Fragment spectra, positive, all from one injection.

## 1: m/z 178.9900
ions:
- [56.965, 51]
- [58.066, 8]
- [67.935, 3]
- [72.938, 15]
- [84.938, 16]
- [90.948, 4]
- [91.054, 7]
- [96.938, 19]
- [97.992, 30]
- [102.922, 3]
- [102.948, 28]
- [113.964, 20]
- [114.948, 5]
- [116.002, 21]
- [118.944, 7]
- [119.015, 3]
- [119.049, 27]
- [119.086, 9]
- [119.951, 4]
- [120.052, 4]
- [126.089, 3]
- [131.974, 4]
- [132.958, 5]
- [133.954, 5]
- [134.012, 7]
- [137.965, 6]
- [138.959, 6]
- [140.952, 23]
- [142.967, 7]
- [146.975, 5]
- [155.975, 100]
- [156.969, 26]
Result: Likely inorganic or metal-containing ion. It comes off at 5.8 min.

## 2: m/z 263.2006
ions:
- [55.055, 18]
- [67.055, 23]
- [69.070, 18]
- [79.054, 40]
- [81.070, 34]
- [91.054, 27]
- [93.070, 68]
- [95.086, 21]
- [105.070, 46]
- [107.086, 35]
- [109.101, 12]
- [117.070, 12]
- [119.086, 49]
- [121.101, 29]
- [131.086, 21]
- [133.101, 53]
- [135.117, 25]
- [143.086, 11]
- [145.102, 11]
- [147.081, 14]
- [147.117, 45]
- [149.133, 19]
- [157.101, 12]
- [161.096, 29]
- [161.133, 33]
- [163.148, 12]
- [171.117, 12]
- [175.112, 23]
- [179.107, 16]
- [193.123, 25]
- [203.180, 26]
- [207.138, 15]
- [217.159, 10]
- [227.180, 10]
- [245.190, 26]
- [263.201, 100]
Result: A weak lead: FA 17:3;O, C17H28O3, [M+H-H2O]+. It comes off at 5.8 min.
Peak formulas, by exact mass: m/z 263.201 C17H27O2+ (precursor) | m/z 245.190 C17H25O+ loss of H2O | m/z 227.180 C17H23+ loss of 2 H2O | m/z 217.159 C15H21O+ loss of C2H6O | m/z 207.138 C13H19O2+ loss of C4H8 | m/z 203.180 C15H23+ loss of C2H4O2 | m/z 193.123 C12H17O2+ loss of C5H10 | m/z 179.107 C11H15O2+ loss of C6H12 | m/z 175.112 C12H15O+ loss of C5H12O | m/z 163.148 C12H19+ | m/z 161.133 C12H17+ | m/z 161.096 C11H13O+ | m/z 149.133 C11H17+ | m/z 147.117 C11H15+ | m/z 147.081 C10H11O+ | m/z 145.102 C11H13+ | m/z 143.086 C11H11+ | m/z 135.117 C10H15+ | m/z 133.101 C10H13+ | m/z 131.086 C10H11+ | m/z 121.101 C9H13+ | m/z 119.086 C9H11+ | m/z 117.070 C9H9+ | m/z 109.101 C8H13+ | m/z 107.086 C8H11+ | m/z 105.070 C8H9+ | m/z 95.086 C7H11+ | m/z 93.070 C7H9+ | m/z 91.054 C7H7+ | m/z 81.070 C6H9+ | m/z 79.054 C6H7+ | m/z 69.070 C5H9+ | m/z 67.055 C5H7+ | m/z 55.055 C4H7+

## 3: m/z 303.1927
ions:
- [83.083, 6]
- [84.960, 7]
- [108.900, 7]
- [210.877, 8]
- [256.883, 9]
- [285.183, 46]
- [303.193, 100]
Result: A weak lead: FA 17:3;O, C17H28O3, [M+Na]+. This scan alone may not settle the call. It comes off at 5.8 min.
Peak formulas, by exact mass: m/z 303.193 C17H28NaO3+ (precursor) | m/z 285.183 C17H26NaO2+ loss of H2O

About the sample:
Organism or sample type: Mus musculus
Acquired on: Q Exactive
Preparation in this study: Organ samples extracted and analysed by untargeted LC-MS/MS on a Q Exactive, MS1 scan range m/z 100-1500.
Material: thymus
Sex: female
Dataset: ABX 3D Mouse Plates 22-28
Repository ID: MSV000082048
